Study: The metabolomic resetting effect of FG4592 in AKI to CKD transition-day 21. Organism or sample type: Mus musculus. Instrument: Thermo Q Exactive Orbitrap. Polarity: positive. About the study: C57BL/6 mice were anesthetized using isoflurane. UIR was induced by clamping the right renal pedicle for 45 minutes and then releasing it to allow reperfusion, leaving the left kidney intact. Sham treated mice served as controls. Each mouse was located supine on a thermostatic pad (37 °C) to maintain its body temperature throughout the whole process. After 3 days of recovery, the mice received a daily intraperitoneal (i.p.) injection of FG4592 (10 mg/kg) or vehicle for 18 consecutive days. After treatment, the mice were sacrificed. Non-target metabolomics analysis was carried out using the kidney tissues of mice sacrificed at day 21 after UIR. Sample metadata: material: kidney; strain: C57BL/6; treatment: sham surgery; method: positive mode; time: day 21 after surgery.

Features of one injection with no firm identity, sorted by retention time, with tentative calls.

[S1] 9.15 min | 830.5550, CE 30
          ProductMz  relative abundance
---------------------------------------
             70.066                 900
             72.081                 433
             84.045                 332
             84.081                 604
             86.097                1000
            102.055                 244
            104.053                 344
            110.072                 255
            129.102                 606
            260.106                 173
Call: Fragments with one fitting formula: 129.102 C6H13N2O+, 110.072 C5H8N3+, 102.055 C4H8NO2+, 86.097 C5H12N+, 84.081 C5H10N+, 84.045 C4H6NO+, 72.081 C4H10N+, 70.066 C4H8N+. The spectrum may be mixed.

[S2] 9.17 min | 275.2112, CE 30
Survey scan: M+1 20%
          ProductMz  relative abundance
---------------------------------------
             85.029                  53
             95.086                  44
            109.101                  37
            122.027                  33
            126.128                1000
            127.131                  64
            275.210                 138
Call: Likely Ropivacaine, CCCN1CCCCC1C(=O)Nc1c(C)cccc1C (C17H26N2O, [M+H]+). Likely class: Carboxylic acids and derivatives.
Structure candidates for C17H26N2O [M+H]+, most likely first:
  Ropivacaine, CCCN1CCCCC1C(=O)Nc1c(C)cccc1C, p=0.76
  something else, p=0.24
Fragment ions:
  275.210: C17H27N2O+ (precursor)
  126.128: C8H16N+
  95.086: C7H11+

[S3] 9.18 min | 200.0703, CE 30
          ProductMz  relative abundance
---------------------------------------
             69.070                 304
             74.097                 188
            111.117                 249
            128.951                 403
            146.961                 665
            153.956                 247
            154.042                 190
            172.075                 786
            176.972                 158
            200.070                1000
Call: Best ion formula, uncertain: C12H10NO2+. This spectrum alone may not be enough to confirm it. Much of the strong signal is not assigned to this ion. The spectrum may be mixed.

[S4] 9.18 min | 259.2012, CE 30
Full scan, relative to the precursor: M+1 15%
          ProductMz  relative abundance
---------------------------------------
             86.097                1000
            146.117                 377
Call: Tentatively Leu-leu-ome, COC(=O)C(CC(C)C)NC(=O)C(N)CC(C)C or a related isomer (C13H26N2O3, [M+H]+). Likely class: Carboxylic acids and derivatives.
Structure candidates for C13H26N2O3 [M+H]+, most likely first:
  Leu-leu-ome, COC(=O)C(CC(C)C)NC(=O)C(N)CC(C)C, p=0.52
  something else, p=0.48
Fragment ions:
  146.117: C7H16NO2+
  86.097: C5H12N+

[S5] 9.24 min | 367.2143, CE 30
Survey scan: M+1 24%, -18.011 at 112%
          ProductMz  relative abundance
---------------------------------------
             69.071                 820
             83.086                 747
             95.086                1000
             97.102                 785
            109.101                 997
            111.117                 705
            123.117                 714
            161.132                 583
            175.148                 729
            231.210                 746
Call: Fragments with one fitting formula: 123.117 C9H15+, 111.117 C8H15+, 109.101 C8H13+, 97.102 C7H13+, 95.086 C7H11+, 83.086 C6H11+, 69.071 C5H9+. Ranked ion formulas (unconfirmed): C17H35O6S+ 0.25.

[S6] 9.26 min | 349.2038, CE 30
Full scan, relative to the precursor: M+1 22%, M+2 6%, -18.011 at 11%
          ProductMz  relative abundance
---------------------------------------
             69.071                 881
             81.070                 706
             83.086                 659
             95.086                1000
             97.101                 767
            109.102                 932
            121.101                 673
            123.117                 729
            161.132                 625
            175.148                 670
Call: Fragments with one fitting formula: 161.132 C12H17+, 123.117 C9H15+, 121.101 C9H13+, 109.102 C8H13+, 97.101 C7H13+, 95.086 C7H11+, 83.086 C6H11+, 81.070 C6H9+, 69.071 C5H9+. Ranked ion formulas (unconfirmed): C17H33O5S+ 0.39; C19H30N2O2P+ 0.13.

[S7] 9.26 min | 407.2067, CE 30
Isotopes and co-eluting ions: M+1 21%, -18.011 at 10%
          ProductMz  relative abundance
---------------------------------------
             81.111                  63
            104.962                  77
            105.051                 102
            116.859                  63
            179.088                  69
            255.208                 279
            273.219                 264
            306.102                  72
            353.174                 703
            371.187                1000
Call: Best ion formula, uncertain: C22H31O7+.
Fragment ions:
  371.187: C22H27O5+ (loss of 2 H2O)
  353.174: C22H25O4+ (loss of 3 H2O)

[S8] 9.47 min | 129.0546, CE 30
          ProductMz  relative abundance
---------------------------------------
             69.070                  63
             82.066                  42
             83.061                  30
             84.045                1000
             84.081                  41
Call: Composition C6H9O3+; not identified further. This ion alone may not settle the call. Much of the strong signal is not assigned to this ion. The spectrum may be mixed.

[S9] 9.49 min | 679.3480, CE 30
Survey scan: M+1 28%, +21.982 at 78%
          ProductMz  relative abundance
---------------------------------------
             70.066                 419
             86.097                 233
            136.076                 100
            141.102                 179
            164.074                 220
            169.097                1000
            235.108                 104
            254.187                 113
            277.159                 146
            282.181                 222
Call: Best ion formula, uncertain: C32H51N6O8S+.
Fragment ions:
  282.181: C14H24N3O3+
  254.187: C13H24N3O2+
  235.108: C12H15N2O3+
  169.097: C8H13N2O2+
  164.074: C6H14NO2S+
  141.102: C7H13N2O+
  136.076: C8H10NO+
  86.097: C5H12N+
  70.066: C4H8N+

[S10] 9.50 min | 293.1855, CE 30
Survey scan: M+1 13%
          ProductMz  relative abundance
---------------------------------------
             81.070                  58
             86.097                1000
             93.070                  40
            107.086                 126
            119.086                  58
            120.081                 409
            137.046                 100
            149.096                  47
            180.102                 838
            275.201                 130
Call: Tentatively COC(=O)C(Cc1ccccc1)NC(=O)C(N)CC(C)C or a related isomer (C16H24N2O3, [M+H]+). Likely class: Carboxylic acids and derivatives.
Structure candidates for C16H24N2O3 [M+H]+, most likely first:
  COC(=O)C(Cc1ccccc1)NC(=O)C(N)CC(C)C, p=0.67
  something else, p=0.33
Fragment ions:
  180.102: C10H14NO2+
  149.096: C10H13O+
  120.081: C8H10N+
  119.086: C9H11+
  107.086: C8H11+
  93.070: C7H9+
  86.097: C5H12N+
  81.070: C6H9+

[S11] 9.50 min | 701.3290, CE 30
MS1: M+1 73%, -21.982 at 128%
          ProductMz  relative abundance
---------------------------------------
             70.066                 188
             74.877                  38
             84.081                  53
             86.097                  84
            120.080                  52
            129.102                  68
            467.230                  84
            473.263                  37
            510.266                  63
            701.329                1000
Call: Fragments with one fitting formula: 129.102 C6H13N2O+, 86.097 C5H12N+, 84.081 C5H10N+, 70.066 C4H8N+.

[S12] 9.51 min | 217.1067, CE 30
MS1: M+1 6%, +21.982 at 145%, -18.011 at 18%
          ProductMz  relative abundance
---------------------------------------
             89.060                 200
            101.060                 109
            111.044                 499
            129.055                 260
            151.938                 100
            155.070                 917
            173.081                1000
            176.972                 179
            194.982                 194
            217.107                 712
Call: [M+H]+ of C10H16O5; best candidate, uncertain: Lactone G (AA-DEG), O=C1CCCCC(=O)OCCOCCO1.
Structure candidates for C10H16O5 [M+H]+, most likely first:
  Lactone G (AA-DEG), O=C1CCCCC(=O)OCCOCCO1, p=0.60
  something else, p=0.40
Fragment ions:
  217.107: C10H17O5+ (precursor)
  173.081: C8H13O4+ (loss of C2H4O)
  155.070: C8H11O3+ (loss of C2H6O2)
  129.055: C6H9O3+ (loss of C4H8O2)
  111.044: C6H7O2+
  101.060: C5H9O2+
  89.060: C4H9O2+

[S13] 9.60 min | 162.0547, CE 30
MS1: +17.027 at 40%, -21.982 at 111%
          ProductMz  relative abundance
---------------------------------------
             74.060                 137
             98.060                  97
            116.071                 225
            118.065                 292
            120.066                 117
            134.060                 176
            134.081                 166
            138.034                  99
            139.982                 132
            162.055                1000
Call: Likely formula C9H7NO2 ([M+H]+, ion C9H8NO2+).

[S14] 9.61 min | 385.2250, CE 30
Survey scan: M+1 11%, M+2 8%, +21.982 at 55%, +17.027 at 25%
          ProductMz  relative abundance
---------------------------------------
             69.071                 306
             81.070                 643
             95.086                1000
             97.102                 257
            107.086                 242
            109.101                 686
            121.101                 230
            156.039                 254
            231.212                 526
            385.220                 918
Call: Fragments with one fitting formula: 121.101 C9H13+, 109.101 C8H13+, 107.086 C8H11+, 97.102 C7H13+, 95.086 C7H11+, 81.070 C6H9+.

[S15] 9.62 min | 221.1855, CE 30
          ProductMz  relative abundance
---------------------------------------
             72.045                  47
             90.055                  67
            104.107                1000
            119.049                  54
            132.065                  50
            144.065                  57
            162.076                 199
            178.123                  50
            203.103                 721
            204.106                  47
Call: Fragments with one fitting formula: 104.107 C5H14NO+, 90.055 C3H8NO2+. The spectrum may be mixed.

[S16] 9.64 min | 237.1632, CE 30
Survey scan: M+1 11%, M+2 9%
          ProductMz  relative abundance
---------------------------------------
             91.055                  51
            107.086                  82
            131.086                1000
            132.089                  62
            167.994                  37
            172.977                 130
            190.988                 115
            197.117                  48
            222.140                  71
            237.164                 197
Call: Best ion formula, uncertain: C18H21+. This spectrum alone may not be enough to confirm it.
Structure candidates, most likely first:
  1,1-bis(3,5-dimethylphenyl)ethanol, Cc1cc(C)cc(C(C)(O)c2cc(C)cc(C)c2)c1 as [M+H-H2O]+, p=0.06
  4-[1-(3,4-dimethylphenyl)ethenyl]-1,2-dimethylbenzene, C=C(c1ccc(C)c(C)c1)c1ccc(C)c(C)c1 as [M+H]+, p=0.04
  1-[1-(3,5-dimethylphenyl)ethenyl]-3,5-dimethylbenzene, C=C(c1cc(C)cc(C)c1)c1cc(C)cc(C)c1 as [M+H]+, p=0.03
  something else, p=0.87
Fragment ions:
  237.164: C18H21+ (precursor)
  131.086: C10H11+
  107.086: C8H11+
  91.055: C7H7+

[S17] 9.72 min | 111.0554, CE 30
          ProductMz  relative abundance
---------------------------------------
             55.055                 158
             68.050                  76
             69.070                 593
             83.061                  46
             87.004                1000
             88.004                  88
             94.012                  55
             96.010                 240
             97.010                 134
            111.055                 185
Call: Best ion formula, uncertain: C5H7N2O+. This ion alone may not settle the call. Much of the strong signal is not assigned to this ion. The spectrum may be mixed.

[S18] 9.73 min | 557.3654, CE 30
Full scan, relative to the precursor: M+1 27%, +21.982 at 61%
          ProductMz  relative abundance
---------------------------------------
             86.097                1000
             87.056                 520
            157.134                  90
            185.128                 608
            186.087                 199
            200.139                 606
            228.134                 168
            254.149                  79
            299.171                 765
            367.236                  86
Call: Fragments with one fitting formula: 157.134 C8H17N2O+, 87.056 C3H7N2O+, 86.097 C5H12N+.

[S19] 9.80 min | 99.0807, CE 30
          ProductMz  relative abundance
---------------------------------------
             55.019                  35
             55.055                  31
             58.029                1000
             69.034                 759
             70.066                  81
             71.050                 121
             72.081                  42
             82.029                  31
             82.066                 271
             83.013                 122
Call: Fragments with one fitting formula: 71.050 C4H7O+, 70.066 C4H8N+, 69.034 C4H5O+. The spectrum may be mixed.

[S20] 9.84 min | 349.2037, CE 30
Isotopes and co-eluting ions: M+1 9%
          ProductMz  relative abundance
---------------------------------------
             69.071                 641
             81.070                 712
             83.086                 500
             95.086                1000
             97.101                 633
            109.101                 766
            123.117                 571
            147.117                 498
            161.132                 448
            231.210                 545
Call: Fragments with one fitting formula: 123.117 C9H15+, 109.101 C8H13+, 97.101 C7H13+, 95.086 C7H11+, 83.086 C6H11+, 81.070 C6H9+, 69.071 C5H9+. Ranked ion formulas (unconfirmed): C20H30ClN2O+ 0.16.

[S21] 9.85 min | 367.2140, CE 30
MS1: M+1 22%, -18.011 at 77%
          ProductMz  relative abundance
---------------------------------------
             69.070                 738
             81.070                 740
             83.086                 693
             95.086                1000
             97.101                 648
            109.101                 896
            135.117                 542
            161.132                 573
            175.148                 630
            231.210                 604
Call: Fragments with one fitting formula: 161.132 C12H17+, 135.117 C10H15+, 109.101 C8H13+, 97.101 C7H13+, 95.086 C7H11+, 83.086 C6H11+, 81.070 C6H9+, 69.070 C5H9+. Ranked ion formulas (unconfirmed): C20H32ClN2O2+ 0.17; C17H35O6S+ 0.16.

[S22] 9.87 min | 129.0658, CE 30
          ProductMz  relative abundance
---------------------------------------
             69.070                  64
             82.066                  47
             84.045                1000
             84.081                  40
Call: Likely Glutamine, NC(=O)CCC(N)C(=O)O (C5H10N2O3, [M+H-H2O]+). Likely class: Carboxylic acids and derivatives. The spectrum may be mixed.
Structure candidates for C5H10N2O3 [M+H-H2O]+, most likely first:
  Glutamine, NC(=O)CCC(N)C(=O)O, p=0.85
  something else, p=0.15
Fragment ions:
  84.045: C4H6NO+ (loss of CH3NO)

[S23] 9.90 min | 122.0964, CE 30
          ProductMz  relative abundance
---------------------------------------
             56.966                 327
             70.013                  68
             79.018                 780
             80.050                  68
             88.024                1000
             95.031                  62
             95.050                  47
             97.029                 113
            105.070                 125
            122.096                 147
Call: Best ion formula, uncertain: C8H12N+. This spectrum alone may not be enough to confirm it. Much of the strong signal is not assigned to this ion. The spectrum may be mixed.

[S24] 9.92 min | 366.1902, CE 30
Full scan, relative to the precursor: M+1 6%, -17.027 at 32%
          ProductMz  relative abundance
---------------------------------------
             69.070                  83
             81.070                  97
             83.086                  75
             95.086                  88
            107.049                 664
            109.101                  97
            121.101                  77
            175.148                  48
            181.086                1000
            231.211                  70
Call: Likely Bisphenol F Bis(2,3-dihydroxypropyl) Ether, OCC(O)COc1ccc(Cc2ccc(OCC(O)CO)cc2)cc1 (C19H24O6, [M+NH4]+).
Structure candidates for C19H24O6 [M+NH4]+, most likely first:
  Bisphenol F Bis(2,3-dihydroxypropyl) Ether, OCC(O)COc1ccc(Cc2ccc(OCC(O)CO)cc2)cc1, p=0.86
  something else, p=0.14
Fragment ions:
  231.211: C17H27+
  181.086: C10H13O3+
  175.148: C13H19+
  121.101: C9H13+
  109.101: C8H13+
  107.049: C7H7O+ hydroxybenzyl
  95.086: C7H11+
  83.086: C6H11+
  81.070: C6H9+
  69.070: C5H9+

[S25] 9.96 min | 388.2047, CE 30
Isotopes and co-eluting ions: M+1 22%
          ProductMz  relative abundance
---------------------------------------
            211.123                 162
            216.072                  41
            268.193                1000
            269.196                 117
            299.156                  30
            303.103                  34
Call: Ranked ion formulas (unconfirmed): C21H30N3O2S+ 0.58. Top candidate: [M+H]+ of C21H29N3O2S.

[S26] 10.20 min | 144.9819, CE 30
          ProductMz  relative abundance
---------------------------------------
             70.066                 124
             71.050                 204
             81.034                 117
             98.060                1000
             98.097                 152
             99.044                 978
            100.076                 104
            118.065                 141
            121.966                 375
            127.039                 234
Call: Unassigned. The spectrum may be mixed.

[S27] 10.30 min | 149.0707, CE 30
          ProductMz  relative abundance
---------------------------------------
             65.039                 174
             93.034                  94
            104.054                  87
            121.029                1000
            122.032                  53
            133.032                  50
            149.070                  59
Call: Fragments with one fitting formula: 93.034 C6H5O+, 65.039 C5H5+. The spectrum may be mixed.

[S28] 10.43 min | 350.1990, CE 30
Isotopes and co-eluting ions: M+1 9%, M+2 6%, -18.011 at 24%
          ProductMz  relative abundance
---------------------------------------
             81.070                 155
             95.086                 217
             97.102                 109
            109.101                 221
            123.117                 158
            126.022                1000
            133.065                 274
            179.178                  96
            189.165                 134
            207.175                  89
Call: Likely formula C16H31NO5S ([M+H]+, ion C16H32NO5S+). Likely class: Fatty Acyls.
Fragment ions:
  207.175: C14H23O+
  189.165: C14H21+
  133.065: C9H9O+
  126.022: C2H8NO3S+
  123.117: C9H15+
  109.101: C8H13+
  97.102: C7H13+
  95.086: C7H11+
  81.070: C6H9+

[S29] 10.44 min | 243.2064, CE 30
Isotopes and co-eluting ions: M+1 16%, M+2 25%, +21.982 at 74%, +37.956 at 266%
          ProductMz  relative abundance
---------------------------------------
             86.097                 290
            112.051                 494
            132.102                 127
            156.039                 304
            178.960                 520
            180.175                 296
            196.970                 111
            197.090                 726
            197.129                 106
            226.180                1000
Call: Best ion formula, uncertain: C13H27N2O2+.

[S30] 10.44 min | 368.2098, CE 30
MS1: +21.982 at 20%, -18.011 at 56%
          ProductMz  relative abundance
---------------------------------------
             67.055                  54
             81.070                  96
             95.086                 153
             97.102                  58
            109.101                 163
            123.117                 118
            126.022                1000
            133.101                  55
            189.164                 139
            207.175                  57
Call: Likely formula C16H33NO6S ([M+H]+, ion C16H34NO6S+).
Fragment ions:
  207.175: C14H23O+
  189.164: C14H21+
  133.101: C10H13+
  126.022: C2H8NO3S+
  123.117: C9H15+
  109.101: C8H13+
  97.102: C7H13+
  95.086: C7H11+
  81.070: C6H9+
  67.055: C5H7+

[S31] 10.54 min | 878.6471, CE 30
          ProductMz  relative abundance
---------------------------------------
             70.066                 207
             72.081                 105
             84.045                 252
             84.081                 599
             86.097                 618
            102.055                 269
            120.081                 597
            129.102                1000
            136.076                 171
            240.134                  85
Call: Fragments with one fitting formula: 129.102 C6H13N2O+, 120.081 C8H10N+, 102.055 C4H8NO2+, 86.097 C5H12N+, 84.081 C5H10N+, 84.045 C4H6NO+, 72.081 C4H10N+, 70.066 C4H8N+. The spectrum may be mixed.

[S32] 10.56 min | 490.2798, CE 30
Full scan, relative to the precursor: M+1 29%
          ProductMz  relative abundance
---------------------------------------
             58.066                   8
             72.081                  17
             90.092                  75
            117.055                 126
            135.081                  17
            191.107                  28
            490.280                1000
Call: Ranked ion formulas (unconfirmed): C27H40NO7+ 0.88. If C27H40NO7+: fragment formulas: 191.107 C12H15O2+, 135.081 C9H11O+, 117.055 C5H9O3+.

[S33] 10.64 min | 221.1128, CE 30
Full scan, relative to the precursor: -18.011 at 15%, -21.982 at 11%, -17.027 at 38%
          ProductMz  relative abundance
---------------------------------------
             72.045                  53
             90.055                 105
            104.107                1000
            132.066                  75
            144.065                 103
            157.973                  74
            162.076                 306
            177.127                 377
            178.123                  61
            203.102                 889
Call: Likely formula C8H16N2O5 ([M+H]+, ion C8H17N2O5+).
Structure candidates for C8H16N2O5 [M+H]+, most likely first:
  5-amino-2-(2,3-dihydroxypropylamino)-5-oxopentanoic acid, NC(=O)CCC(NCC(O)CO)C(=O)O, p=0.08
  CC(NC(CCC(N)=O)C(=O)O)C(O)O, p=0.06
  something else, p=0.86
Fragment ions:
  203.102: C8H15N2O4+ (loss of H2O)
  162.076: C6H12NO4+ (loss of C2H5NO)
  144.065: C6H10NO3+ (loss of C2H7NO2)
  132.066: C5H10NO3+ (loss of C3H7NO2)
  104.107: C5H14NO+
  90.055: C3H8NO2+
  72.045: C3H6NO+

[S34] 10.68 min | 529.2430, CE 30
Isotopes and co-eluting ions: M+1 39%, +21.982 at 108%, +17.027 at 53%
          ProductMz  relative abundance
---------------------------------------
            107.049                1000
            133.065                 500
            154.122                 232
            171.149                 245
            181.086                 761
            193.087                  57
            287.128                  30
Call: Fragments with one fitting formula: 133.065 C9H9O+, 107.049 C7H7O+.
